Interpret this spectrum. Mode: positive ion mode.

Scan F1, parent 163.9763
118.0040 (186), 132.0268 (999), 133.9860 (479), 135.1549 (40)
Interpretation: Reads as inorganic or metal-containing ion. A better scan would help confirm this. Confidence 0.78. Elutes at 954 s.

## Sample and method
MS platform: LTQ Orbitrap Velos (Thermo Scientific)
This injection: run type: pooled QC
Dataset: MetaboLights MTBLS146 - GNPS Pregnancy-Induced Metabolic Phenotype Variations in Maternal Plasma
Keywords: Homo sapiens
